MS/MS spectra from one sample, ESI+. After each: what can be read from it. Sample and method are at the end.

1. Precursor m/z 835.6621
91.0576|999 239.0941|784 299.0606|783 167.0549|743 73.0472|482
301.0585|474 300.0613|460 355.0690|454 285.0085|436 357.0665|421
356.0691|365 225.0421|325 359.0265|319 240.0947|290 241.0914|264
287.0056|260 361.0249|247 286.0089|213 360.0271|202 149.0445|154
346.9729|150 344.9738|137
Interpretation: Small ions: 149.0445 C5H9O5+. Observed at 542 s.

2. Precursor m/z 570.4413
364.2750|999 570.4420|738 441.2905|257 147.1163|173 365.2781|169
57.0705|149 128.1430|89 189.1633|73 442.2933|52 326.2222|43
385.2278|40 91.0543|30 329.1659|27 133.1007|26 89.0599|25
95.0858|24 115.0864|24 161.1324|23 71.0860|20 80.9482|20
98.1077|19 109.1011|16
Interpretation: Small ions: 147.1163 C11H15+, 128.1430 C8H18N+, 57.0705 C4H9+. Observed at 542 s.

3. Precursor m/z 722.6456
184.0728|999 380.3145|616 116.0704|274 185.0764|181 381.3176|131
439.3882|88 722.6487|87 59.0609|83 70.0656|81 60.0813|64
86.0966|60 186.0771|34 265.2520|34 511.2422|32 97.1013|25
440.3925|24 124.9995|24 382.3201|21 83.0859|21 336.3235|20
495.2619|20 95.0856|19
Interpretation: Small ions: 116.0704 C5H10NO2+, 86.0966 C5H12N+, 70.0656 C4H8N+, 60.0813 C3H10N+, 59.0609 C2H7N2+. Observed at 516 s.

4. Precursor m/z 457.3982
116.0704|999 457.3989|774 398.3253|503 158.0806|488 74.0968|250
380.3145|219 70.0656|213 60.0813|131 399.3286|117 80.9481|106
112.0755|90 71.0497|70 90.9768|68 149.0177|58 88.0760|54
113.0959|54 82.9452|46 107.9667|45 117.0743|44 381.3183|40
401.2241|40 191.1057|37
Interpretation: Tentative formulas, best first: C26H53N2O4+ 0.59. If right, neutral C26H52N2O4, [M+H]+. Assuming C26H53N2O4+: peaks explained: 398.3253 C23H44NO4+, 380.3145 C23H42NO3+, 158.0806 C7H12NO3+, 116.0704 C5H10NO2+, 113.0959 C7H13O+, 112.0755 C6H10NO+, 88.0760 C4H10NO+, 74.0968 C4H12N+, 71.0497 C4H7O+, 70.0656 C4H8N+, 60.0813 C3H10N+. Mass differences fit C3H9N to 398.3253. Observed at 567 s.

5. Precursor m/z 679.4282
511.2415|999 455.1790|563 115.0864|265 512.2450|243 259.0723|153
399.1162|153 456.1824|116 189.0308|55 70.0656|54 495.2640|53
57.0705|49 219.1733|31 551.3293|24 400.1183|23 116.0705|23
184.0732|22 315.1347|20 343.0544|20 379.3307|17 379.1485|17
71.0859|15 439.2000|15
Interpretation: Small ions: 115.0864 C5H11N2O+, 70.0656 C4H8N+. Observed at 513 s.

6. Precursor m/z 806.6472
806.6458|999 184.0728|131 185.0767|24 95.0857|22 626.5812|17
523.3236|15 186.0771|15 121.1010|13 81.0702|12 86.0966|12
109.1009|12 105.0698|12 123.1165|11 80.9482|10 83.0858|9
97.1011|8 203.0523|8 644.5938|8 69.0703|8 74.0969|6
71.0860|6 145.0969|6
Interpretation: Small ions: 109.1009 C8H13+, 105.0698 C8H9+, 97.1011 C7H13+, 95.0857 C7H11+, 86.0966 C5H12N+, 83.0858 C6H11+, 81.0702 C6H9+, 69.0703 C5H9+. Observed at 548 s.

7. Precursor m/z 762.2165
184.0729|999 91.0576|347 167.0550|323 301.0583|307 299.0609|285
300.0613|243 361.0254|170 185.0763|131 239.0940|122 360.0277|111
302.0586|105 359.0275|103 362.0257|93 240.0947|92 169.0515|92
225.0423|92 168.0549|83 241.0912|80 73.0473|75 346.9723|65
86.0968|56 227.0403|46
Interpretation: Small ions: 168.0549 C10H6N3+, 86.0968 C5H12N+. Observed at 528 s.

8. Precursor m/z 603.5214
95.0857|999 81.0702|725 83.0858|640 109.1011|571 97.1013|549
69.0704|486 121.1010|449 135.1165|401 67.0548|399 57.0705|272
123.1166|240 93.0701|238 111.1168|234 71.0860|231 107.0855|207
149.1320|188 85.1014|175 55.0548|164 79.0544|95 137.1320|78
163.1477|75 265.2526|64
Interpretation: Tentative formulas, best first: C41H67N2O+ 0.26. Small ions: 163.1477 C12H19+, 149.1320 C11H17+, 137.1320 C10H17+, 135.1165 C10H15+, 111.1168 C8H15+, 109.1011 C8H13+, 107.0855 C8H11+, 97.1013 C7H13+, 95.0857 C7H11+, 93.0701 C7H9+, 85.1014 C6H13+, 83.0858 C6H11+, 81.0702 C6H9+, 79.0544 C6H7+, 71.0860 C5H11+, 69.0704 C5H9+, 67.0548 C5H7+, 57.0705 C4H9+, 55.0548 C4H7+. Observed at 531 s.

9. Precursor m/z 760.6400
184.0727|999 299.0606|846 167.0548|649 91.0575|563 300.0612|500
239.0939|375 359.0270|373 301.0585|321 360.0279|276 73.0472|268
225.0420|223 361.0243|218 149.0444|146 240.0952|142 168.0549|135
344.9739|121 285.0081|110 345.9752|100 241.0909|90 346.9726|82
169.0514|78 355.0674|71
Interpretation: Small ions: 168.0549 C10H6N3+, 149.0444 C5H9O5+. Observed at 527 s.

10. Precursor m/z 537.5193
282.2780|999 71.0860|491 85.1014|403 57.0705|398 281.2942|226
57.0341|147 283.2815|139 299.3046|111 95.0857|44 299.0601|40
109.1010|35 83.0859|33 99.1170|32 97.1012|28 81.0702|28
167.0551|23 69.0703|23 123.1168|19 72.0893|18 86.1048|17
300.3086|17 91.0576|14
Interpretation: Small ions: 85.1014 C6H13+, 71.0860 C5H11+, 57.0705 C4H9+, 57.0341 C3H5O+. Observed at 560 s.

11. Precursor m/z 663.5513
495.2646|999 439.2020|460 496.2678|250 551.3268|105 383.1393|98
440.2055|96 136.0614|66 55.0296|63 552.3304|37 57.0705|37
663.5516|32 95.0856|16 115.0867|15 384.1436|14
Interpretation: The ion is C39H76NaO6+. This ion alone may not settle the call. Some main peaks are unassigned, so the spectrum may be mixed. Observed at 543 s.

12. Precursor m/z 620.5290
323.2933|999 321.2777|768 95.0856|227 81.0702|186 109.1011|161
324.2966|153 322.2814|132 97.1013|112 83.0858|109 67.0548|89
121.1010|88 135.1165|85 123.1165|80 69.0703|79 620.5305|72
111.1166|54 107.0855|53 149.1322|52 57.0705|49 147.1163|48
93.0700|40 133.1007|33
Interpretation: Tentative composition C37H72NaO5+. The selected precursor is its M+1 isotope peak. (p = 0.57). Observed at 551 s.

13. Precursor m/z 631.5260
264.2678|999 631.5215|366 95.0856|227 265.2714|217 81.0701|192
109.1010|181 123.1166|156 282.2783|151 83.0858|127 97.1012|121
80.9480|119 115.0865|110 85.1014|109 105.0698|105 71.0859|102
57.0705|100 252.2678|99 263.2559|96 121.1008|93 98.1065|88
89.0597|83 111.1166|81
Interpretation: Small ions: 115.0865 C5H11N2O+, 111.1166 C8H15+, 109.1010 C8H13+, 105.0698 C8H9+, 97.1012 C7H13+, 95.0856 C7H11+, 89.0597 C4H9O2+, 85.1014 C6H13+, 83.0858 C6H11+, 81.0701 C6H9+, 71.0859 C5H11+, 57.0705 C4H9+. Observed at 544 s.

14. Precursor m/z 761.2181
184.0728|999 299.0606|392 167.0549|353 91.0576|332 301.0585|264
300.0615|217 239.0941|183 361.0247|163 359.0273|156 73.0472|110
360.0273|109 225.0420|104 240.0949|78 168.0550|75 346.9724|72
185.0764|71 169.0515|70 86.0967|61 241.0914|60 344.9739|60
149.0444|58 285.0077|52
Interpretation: Small ions: 168.0550 C10H6N3+, 149.0444 C5H9O5+, 86.0967 C5H12N+. Observed at 528 s.

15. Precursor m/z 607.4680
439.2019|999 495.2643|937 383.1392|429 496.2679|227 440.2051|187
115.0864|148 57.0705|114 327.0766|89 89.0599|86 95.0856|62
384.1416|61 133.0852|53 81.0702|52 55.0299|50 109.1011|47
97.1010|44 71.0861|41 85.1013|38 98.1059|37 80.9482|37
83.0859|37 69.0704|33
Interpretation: Tentative composition C35H68KO5+. This ion alone may not settle the call. Some main peaks are unassigned, so the spectrum may be mixed. Observed at 541 s.

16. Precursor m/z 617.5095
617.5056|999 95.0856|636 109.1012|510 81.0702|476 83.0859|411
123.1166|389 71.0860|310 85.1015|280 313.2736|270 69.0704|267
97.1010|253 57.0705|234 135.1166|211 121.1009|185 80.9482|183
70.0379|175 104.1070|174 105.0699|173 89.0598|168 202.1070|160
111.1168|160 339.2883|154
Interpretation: Tentative formulas, best first: C34H69N2O7+ 0.11. Small ions: 135.1166 C10H15+, 111.1168 C8H15+, 109.1012 C8H13+, 105.0699 C8H9+, 104.1070 C5H14NO+, 97.1010 C7H13+, 95.0856 C7H11+, 89.0598 C4H9O2+, 85.1015 C6H13+, 83.0859 C6H11+, 81.0702 C6H9+, 71.0860 C5H11+, 69.0704 C5H9+, 57.0705 C4H9+. Often a marker: 104.1070 (choline), 89.0598 (polyethylene glycol unit); isomers are possible. Observed at 541 s.

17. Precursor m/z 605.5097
95.0857|999(C7H11+) 81.0702|795(C6H9+) 109.1010|604(C8H13+) 605.5085|598(precursor) 57.0705|553(C4H9+)
83.0858|535(C6H11+) 97.1013|511(C7H13+) 71.0860|500(C5H11+) 115.0864|474 67.0547|401(C5H7+)
69.0703|376(C5H9+) 85.1014|359(C6H13+) 121.1009|335 123.1165|298 135.1163|296(C10H15+)
439.2018|277 495.2627|261 111.1168|231(C8H15+) 177.1271|228(C12H17O+) 264.2679|210
93.0702|205(C7H9+) 147.1163|198(C11H15+)
Interpretation: Tentative composition C36H70NaO5+. (p = 0.69). Observed at 542 s.

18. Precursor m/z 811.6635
146.9812|999 184.0727|744(C5H15NO4P+) 86.0966|300(C5H12N+) 627.5303|72 605.5476|69
95.0855|57(C7H11+) 606.5515|49 628.5334|45 109.1011|39 81.0702|39
97.1012|38 83.0857|33 85.1013|28 71.0859|27 185.0763|26
71.0734|26 57.0704|25 123.1167|23 147.9845|22 124.9994|22
121.1010|20 467.2515|19
Interpretation: The ion is C47H92N2O6P+. (p = 0.90). Observed at 518 s.

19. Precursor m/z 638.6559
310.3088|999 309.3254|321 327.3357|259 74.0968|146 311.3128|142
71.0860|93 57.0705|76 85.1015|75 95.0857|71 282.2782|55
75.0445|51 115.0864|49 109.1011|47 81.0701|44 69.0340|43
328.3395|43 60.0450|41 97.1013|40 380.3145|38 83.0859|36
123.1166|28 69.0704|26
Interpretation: Small ions: 95.0857 C7H11+, 85.1015 C6H13+, 75.0445 C3H7O2+, 74.0968 C4H12N+, 71.0860 C5H11+, 57.0705 C4H9+. Observed at 554 s.

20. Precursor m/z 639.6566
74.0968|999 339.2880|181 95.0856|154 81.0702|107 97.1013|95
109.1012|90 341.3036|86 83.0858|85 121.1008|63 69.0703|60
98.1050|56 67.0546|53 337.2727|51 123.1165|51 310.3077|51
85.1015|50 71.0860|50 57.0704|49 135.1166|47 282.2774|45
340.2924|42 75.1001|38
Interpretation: Small ions: 109.1012 C8H13+, 97.1013 C7H13+, 95.0856 C7H11+, 85.1015 C6H13+, 83.0858 C6H11+, 81.0702 C6H9+, 74.0968 C4H12N+, 69.0703 C5H9+, 67.0546 C5H7+. Observed at 533 s.

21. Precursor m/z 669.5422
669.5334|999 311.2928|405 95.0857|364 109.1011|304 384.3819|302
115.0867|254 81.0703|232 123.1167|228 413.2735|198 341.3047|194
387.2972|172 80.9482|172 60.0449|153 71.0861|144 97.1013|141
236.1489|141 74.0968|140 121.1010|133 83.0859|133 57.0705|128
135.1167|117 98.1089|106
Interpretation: Small ions: 135.1167 C10H15+, 115.0867 C5H11N2O+, 109.1011 C8H13+, 97.1013 C7H13+, 95.0857 C7H11+, 83.0859 C6H11+, 81.0703 C6H9+, 74.0968 C4H12N+, 71.0861 C5H11+, 60.0449 C2H6NO+, 57.0705 C4H9+. Observed at 548 s.

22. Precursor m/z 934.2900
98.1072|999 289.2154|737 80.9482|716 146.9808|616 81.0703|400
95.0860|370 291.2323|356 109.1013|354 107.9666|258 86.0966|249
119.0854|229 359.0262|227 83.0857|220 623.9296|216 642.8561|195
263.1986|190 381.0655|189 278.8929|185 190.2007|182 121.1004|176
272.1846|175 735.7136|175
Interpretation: Small ions: 119.0854 C9H11+, 109.1013 C8H13+, 95.0860 C7H11+, 86.0966 C5H12N+, 83.0857 C6H11+, 81.0703 C6H9+. Observed at 554 s.

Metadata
Organism or sample type: Mus musculus
Mass spectrometer: Q Exactive Plus
Run details: strain: Neuro-2a; material: cells; treatment: acetamiprid
Title: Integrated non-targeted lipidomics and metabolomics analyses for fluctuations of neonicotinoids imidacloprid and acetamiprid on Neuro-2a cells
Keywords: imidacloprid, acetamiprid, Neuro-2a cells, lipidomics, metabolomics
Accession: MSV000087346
